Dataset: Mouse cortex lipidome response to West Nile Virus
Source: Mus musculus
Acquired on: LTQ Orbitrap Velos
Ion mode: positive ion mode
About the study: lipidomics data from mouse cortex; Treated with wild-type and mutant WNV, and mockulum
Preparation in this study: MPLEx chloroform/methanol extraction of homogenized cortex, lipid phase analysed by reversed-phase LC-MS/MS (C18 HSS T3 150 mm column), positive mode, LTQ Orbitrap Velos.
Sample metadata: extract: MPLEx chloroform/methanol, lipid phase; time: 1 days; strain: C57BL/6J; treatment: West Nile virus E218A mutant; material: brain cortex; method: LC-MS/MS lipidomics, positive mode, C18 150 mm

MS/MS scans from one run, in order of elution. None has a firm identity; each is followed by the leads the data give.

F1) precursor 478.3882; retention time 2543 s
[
149.023|999 [C8H5O3+]
161.993|64
224.032|69
225.964|67
235.824|68
254.156|81
269.218|62
282.278|75 [C18H36NO+]
324.007|74
404.478|56
478.394|463 [C29H52NO4+ (precursor)]
]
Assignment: Tentative composition C29H52NO4+. A better scan would help confirm this. Confidence 0.71.

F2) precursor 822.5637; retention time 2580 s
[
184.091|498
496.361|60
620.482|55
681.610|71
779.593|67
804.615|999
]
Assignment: Tentative composition C46H81NO9P+. A better scan would help confirm this. Some main peaks are unassigned, so the spectrum may be mixed.

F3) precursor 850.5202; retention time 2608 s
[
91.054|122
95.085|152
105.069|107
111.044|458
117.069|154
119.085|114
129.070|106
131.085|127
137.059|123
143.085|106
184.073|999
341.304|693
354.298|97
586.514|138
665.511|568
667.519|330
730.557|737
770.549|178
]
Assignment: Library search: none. No formula scored well. Low-mass fragments fit 143.085 C11H11+, 131.085 C10H11+, 129.070 C10H9+, 119.085 C9H11+, 117.069 C9H9+, 105.069 C8H9+, 95.085 C7H11+, 91.054 C7H7+.

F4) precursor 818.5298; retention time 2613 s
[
91.054|164 [C7H7+]
93.070|135 [C7H9+]
95.085|227 [C7H11+]
98.060|455 [C5H8NO+]
105.070|141 [C8H9+]
109.101|165 [C8H13+]
117.070|102 [C9H9+]
119.085|153 [C9H11+]
131.085|176 [C10H11+]
133.101|118 [C10H13+]
145.101|132 [C11H13+]
184.073|109 [C5H15NO4P+]
196.036|142 [C5H11NO5P+]
270.073|160 [C8H17NO7P+]
313.273|559 [C19H37O3+]
385.273|261 [C25H37O3+]
623.502|999
818.521|115
]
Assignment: Tentative composition C46H77NO9P+. Another ion of the same compound would help confirm this. Confidence 0.51.

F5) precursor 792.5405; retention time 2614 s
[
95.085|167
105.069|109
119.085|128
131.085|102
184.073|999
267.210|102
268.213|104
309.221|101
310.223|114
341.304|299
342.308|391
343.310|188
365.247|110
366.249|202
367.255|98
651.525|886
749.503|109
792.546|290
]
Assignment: Tentative composition C45H77NO8P+. The selected precursor is its M+2 isotope peak. Confidence 0.52.

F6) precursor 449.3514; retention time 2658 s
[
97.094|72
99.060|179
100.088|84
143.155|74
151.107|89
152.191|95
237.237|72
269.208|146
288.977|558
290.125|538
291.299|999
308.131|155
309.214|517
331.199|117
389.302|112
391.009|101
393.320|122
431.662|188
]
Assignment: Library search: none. No formula scored well. Low-mass fragments fit 151.107 C5H15N2O3+, 143.155 C8H19N2+.

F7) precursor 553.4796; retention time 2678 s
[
95.085|277 [C7H11+]
97.101|208 [C7H13+]
109.101|250 [C8H13+]
111.117|121 [C8H15+]
121.101|212 [C9H13+]
123.117|195 [C9H15+]
135.117|212 [C10H15+]
149.132|146 [C11H17+]
163.148|115 [C12H19+]
345.350|122 [C25H45+]
363.361|230 [C25H47O+]
373.345|329
389.340|171
391.356|999 [C26H47O2+]
409.366|135 [C26H49O3+]
427.377|437 [C26H51O4+]
463.413|163 [C30H55O3+ (loss of C4H10O2)]
481.424|265 [C30H57O4+ (loss of C4H8O)]
]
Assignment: Tentative composition C34H65O5+. Confidence 0.60.

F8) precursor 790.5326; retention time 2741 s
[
91.054|164 [C7H7+]
93.070|139 [C7H9+]
95.085|152 [C7H11+]
109.101|129 [C8H13+]
119.085|146 [C9H11+]
131.085|165 [C10H11+]
169.101|164 [C13H13+]
184.073|506 [C5H15NO4P+]
211.148|130 [C16H19+]
267.210|213 [C20H27+]
291.210|205 [C22H27+]
309.221|368 [C22H29O+]
341.304|999 [C21H41O3+]
352.262|183
365.246|601
649.518|998 [C43H69O4+]
747.495|152 [C43H72O8P+ (loss of C2H5N)]
790.536|492 [C45H77NO8P+ (precursor)]
]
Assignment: Tentative composition C45H77NO8P+. Confidence 0.86.

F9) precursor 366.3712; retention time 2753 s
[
95.085|140 [C7H11+]
97.101|242 [C7H13+]
100.112|237 [C6H14N+]
109.101|123 [C8H13+]
111.117|149 [C8H15+]
114.091|126 [C6H12NO+]
126.055|188
128.107|130 [C7H14NO+]
135.116|123 [C10H15+]
138.054|243
144.065|214
149.132|138 [C11H17+]
168.065|105
186.075|509
204.086|273
331.335|345 [C24H43+ (loss of H2O + NH3)]
349.345|378 [C24H45O+ (loss of NH3)]
366.372|999 [C24H48NO+ (precursor)]
]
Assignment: Tentative composition C24H48NO+. Confidence 0.85.

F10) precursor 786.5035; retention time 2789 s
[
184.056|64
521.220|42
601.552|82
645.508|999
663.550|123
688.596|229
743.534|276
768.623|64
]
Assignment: The ion is C45H73NO8P+. A better scan would help confirm this.

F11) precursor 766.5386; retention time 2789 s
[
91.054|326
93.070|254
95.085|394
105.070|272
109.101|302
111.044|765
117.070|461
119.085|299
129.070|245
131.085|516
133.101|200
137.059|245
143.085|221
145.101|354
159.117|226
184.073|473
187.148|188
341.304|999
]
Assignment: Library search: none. No formula scored well. Low-mass fragments fit 159.117 C12H15+, 145.101 C11H13+, 143.085 C11H11+, 133.101 C10H13+, 131.085 C10H11+, 129.070 C10H9+, 119.085 C9H11+, 117.070 C9H9+, 111.044 C6H7O2+, 109.101 C8H13+, 105.070 C8H9+, 95.085 C7H11+, 93.070 C7H9+, 91.054 C7H7+. Often a marker: 91.054 (benzyl or tropylium); isomers are possible.

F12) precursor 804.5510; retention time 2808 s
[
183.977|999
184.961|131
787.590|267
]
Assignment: Tentative composition C46H79NO8P+. Confidence 0.61.

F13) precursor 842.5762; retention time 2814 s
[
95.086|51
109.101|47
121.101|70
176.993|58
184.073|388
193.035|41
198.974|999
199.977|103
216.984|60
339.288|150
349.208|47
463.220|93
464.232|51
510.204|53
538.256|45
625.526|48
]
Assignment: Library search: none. No formula scored well. Low-mass fragments fit 121.101 C9H13+, 95.086 C7H11+.

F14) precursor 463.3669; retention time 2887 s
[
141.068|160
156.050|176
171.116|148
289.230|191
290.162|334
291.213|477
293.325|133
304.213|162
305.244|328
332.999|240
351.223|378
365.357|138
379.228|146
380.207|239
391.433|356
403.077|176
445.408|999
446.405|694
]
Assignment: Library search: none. No formula scored well. Low-mass fragments fit 171.116 C13H15+.

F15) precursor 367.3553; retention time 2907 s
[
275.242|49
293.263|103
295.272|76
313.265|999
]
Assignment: Ion C24H47O2+, likely [M+H]+ of C24H46O2; structure open. Some main peaks are unassigned, so the spectrum may be mixed.

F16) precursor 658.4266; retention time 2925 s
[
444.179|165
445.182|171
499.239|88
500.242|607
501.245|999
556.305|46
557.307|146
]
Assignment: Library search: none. Tentative formulas, best first: C38H60NO8+, score 0.36.

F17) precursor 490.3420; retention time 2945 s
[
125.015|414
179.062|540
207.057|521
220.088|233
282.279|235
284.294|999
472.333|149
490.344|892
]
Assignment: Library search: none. Tentative formulas, best first: C29H49NO3P+, score 0.87; C30H49ClNO2+, score 0.13. Top candidate: [M+H]+ of C29H48NO3P. Precursor loses H2O to 472.333.

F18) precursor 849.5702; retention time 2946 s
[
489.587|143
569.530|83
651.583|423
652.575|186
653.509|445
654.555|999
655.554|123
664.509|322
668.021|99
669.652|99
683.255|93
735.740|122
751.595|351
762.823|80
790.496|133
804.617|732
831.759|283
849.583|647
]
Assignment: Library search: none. No formula scored well. Precursor loses C3H9N to 790.496, H3PO4 to 751.595.

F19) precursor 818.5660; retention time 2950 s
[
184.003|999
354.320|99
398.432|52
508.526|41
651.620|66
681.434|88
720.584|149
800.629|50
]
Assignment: Ion C47H81NO8P+, likely [M+H]+ of C47H80NO8P; structure open. A better scan would help confirm this. Confidence 0.78.

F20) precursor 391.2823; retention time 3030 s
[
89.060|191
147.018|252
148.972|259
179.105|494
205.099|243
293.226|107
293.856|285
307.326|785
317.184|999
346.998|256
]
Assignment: Tentative composition C24H39O4+.

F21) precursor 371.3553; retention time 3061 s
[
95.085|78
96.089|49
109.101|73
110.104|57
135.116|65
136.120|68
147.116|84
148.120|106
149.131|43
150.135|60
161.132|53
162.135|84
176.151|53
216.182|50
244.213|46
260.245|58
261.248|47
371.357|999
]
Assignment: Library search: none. No formula scored well. Low-mass fragments fit 161.132 C12H17+, 147.116 C11H15+, 135.116 C10H15+, 109.101 C8H13+, 95.085 C7H11+.

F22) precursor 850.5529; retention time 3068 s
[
183.989|235
341.391|57
367.262|62 [C25H35O2+]
506.389|314
524.457|69
651.558|999
665.624|617
749.577|74
752.517|87
763.550|42
832.615|745
]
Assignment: Tentative composition C45H82NNaO10P+. Another ion of the same compound would help confirm this. Confidence 0.62.

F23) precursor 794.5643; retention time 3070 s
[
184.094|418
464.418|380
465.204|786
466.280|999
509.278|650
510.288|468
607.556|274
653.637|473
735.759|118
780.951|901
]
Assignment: Tentative composition C45H81NO8P+.

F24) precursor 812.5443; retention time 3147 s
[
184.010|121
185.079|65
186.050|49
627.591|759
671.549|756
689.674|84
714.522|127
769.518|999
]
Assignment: Tentative composition C44H79NO10P+. A better scan would help confirm this.

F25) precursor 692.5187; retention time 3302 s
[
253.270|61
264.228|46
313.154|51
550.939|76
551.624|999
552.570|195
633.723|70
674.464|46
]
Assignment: Tentative composition C37H75NO8P+. Some main peaks are unassigned, so the spectrum may be mixed.
